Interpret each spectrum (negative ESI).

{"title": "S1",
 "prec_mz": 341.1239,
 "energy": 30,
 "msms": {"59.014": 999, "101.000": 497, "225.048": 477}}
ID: Ion formula probably C16H21O8-. Confidence 0.73. The spectrum may be mixed. tR 6.3 min.
Peak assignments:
  59.014 = C2H3O2-

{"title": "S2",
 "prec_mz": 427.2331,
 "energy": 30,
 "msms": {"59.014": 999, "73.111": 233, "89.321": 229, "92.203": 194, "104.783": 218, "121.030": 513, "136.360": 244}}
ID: Ion formula probably C22H35O8-. Another ion of the same compound would help confirm this. Confidence 0.73. The spectrum may be mixed. tR 6.3 min.
Peak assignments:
  59.014 = C2H3O2-
  121.030 = C7H5O2-

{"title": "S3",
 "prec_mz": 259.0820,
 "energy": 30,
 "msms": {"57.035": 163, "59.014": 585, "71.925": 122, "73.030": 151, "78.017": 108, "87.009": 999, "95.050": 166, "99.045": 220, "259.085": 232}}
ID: Unassigned. The spectrum may be mixed. tR 6.6 min.

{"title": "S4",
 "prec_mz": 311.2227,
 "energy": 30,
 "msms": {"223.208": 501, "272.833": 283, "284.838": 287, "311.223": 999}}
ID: The ion is C18H31O4-. A better scan would help confirm this. The spectrum may be mixed. tR 6.6 min.

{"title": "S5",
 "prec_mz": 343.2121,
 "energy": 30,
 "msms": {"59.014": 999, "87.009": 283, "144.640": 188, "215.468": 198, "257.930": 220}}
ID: The ion is C18H31O6-. Confidence 0.98. The spectrum may be mixed. tR 6.8 min.
Peak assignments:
  59.014 = C2H3O2-
  87.009 = C3H3O3-

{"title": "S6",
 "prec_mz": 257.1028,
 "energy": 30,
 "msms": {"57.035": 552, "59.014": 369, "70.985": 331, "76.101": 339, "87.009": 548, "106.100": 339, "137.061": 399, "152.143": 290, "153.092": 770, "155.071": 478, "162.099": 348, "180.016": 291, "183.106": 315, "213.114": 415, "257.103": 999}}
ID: Ion formula probably C12H17O6-. Confidence 0.70. The spectrum may be mixed. tR 7.0 min.
Peak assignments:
  57.035 = C3H5O-
  59.014 = C2H3O2-
  87.009 = C3H3O3-
  137.061 = C8H9O2-
  153.092 = C9H13O2-
  155.071 = C8H11O3-
  257.103 = C12H17O6- precursor

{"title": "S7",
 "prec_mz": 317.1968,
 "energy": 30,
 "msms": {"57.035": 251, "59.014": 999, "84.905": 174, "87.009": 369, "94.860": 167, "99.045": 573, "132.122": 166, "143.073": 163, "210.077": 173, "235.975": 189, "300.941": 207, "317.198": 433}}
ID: The ion is C16H29O6-. A better scan would help confirm this. Confidence 0.97. The spectrum may be mixed. tR 7.4 min.
Peak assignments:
  57.035 = C3H5O-
  59.014 = C2H3O2-
  87.009 = C3H3O3-
  99.045 = C5H7O2-
  317.198 = C16H29O6- precursor

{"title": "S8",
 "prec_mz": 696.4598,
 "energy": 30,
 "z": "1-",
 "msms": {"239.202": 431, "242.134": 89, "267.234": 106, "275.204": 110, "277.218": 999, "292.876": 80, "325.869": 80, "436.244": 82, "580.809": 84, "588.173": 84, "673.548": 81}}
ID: Ion formula probably C38H67NO8P-. tR 8.1 min.
Peak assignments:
  239.202 = C15H27O2-
  267.234 = C17H31O2-
  277.218 = C18H29O2-

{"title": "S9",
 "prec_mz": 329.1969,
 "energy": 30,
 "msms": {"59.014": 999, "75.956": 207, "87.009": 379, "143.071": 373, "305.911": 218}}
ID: Ion formula probably C17H29O6-. Confidence 0.56. The spectrum may be mixed. tR 8.5 min.
Peak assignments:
  59.014 = C2H3O2-
  87.009 = C3H3O3-
  143.071 = C7H11O3-

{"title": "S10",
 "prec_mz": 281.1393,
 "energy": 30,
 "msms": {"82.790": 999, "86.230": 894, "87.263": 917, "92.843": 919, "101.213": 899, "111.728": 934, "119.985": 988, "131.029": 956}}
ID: Ion formula probably C15H21O5-. Another ion of the same compound would help confirm this. The spectrum may be mixed. tR 8.6 min.

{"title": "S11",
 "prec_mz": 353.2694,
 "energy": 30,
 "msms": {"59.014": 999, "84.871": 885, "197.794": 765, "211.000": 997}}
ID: The ion is C21H37O4-. Much of the strong signal is not assigned to this ion. The spectrum may be mixed. tR 8.6 min.

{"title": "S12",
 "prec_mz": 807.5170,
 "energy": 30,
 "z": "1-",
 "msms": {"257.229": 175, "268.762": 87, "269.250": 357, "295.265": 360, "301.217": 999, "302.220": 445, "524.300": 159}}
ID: C45H76O10P-; most likely C45H77O10P as [M-H]-. No structure assigned. tR 9.1 min.

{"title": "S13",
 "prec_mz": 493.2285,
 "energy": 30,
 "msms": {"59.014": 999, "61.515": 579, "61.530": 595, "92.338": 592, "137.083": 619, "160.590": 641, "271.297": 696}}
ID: The ion is C22H37O12-. Another ion of the same compound would help confirm this. Much of the strong signal is not assigned to this ion. The spectrum may be mixed. tR 9.4 min.

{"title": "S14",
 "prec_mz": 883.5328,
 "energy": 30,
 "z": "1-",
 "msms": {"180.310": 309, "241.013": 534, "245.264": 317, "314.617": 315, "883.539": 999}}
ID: The ion is C47H80O13P-. A better scan would help confirm this. tR 9.5 min.

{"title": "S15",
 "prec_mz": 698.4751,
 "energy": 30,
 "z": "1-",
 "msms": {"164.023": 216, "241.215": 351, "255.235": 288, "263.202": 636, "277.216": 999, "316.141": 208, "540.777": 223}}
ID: C38H69NO8P-; most likely C38H70NO8P as [M-H]-. No structure assigned. Likely class: Glycerophospholipids. A better scan would help confirm this. Confidence 0.93. tR 9.6 min.
Peak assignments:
  263.202 = C17H27O2-
  277.216 = C18H29O2-

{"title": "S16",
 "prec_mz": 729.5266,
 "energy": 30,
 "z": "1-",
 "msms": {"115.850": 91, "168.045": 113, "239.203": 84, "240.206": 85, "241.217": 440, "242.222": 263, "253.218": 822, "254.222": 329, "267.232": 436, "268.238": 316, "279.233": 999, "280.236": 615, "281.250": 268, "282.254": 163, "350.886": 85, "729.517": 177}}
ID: Ion formula probably C40H75NO8P-. tR 10.1 min.

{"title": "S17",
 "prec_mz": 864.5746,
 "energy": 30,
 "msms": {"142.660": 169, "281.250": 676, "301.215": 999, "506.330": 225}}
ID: The ion is C48H83NO10P-. tR 10.2 min.

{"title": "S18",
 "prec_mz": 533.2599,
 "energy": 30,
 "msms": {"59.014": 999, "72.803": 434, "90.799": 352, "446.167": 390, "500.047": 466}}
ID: Ion formula probably C25H41O12-. Another ion of the same compound would help confirm this. Much of the strong signal is not assigned to this ion. The spectrum may be mixed. tR 10.2 min.

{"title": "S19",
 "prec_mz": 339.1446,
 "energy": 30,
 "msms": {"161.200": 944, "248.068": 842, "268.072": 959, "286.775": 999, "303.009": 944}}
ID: Ion formula probably C17H23O7-. The spectrum may be mixed. tR 10.2 min.

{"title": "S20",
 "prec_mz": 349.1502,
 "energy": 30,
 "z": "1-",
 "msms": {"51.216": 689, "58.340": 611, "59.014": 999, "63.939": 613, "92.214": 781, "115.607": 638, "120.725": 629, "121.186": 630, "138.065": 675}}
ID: Ion formula probably C15H25O9-. Another ion of the same compound would help confirm this. Much of the strong signal is not assigned to this ion. tR 10.2 min.

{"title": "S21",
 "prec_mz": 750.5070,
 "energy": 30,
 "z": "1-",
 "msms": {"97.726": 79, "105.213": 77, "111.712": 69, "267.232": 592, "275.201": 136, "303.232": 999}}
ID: C42H73NO8P-; most likely C42H74NO8P as [M-H]-. No structure assigned. Likely class: Glycerophospholipids. Confidence 0.98. tR 10.5 min.
Peak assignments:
  267.232 = C17H31O2-
  275.201 = C18H27O2-
  303.232 = C20H31O2-

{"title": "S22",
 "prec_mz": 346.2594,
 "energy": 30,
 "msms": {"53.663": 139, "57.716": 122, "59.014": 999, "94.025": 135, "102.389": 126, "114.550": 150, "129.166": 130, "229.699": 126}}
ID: The ion is C18H36NO5-. Confidence 0.96. The spectrum may be mixed. tR 10.7 min.
Peak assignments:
  59.014 = C2H3O2-

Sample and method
Instrument: Thermo Orbitrap ID-X Tribrid
Method: negative mode lipidomics, C18
Run type: pooled QC
Sample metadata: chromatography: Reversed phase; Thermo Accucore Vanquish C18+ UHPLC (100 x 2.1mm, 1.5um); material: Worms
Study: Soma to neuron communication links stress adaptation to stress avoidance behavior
